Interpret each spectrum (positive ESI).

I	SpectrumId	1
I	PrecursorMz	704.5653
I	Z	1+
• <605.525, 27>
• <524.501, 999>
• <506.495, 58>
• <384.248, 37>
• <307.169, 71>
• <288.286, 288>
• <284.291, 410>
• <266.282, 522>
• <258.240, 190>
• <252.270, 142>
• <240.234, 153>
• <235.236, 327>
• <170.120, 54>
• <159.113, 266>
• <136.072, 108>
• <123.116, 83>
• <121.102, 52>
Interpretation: Lipid HexCer 33:0;O3 (C39H77NO9, [M+H]+); chains and positions are not fixed. Elutes at 18.0 min.

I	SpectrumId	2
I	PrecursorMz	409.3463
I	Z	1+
• <161.095, 166> [C11H13O+]
• <159.082, 114>
• <158.072, 21>
• <157.100, 123> [C12H13+]
• <147.078, 156>
• <145.064, 88> [C10H9O+]
• <135.079, 68> [C9H11O+]
• <121.064, 999> [C8H9O+]
• <119.084, 90>
• <117.070, 169> [C9H9+]
• <109.101, 216> [C8H13+]
• <107.085, 90> [C8H11+]
• <105.067, 123>
Interpretation: Best ion formula, uncertain: C29H45O+. Confidence 0.63. Elutes at 18.0 min.

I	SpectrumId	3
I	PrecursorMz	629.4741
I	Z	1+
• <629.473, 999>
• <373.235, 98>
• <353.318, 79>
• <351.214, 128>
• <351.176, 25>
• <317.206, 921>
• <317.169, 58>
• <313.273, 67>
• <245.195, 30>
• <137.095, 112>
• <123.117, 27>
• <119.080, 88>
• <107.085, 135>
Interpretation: Best ion formula, uncertain: C37H66NaO6+. Elutes at 18.0 min.

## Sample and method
Organism: Oldenlandia diffusa
MS platform: 6545 Q-TOF LC/MS
Preparation in this study: 50% ethanol extract; LC-Q-TOF (Agilent 6545), positive ion mode, data-dependent acquisition.
Extract: 50% ethanol
Material: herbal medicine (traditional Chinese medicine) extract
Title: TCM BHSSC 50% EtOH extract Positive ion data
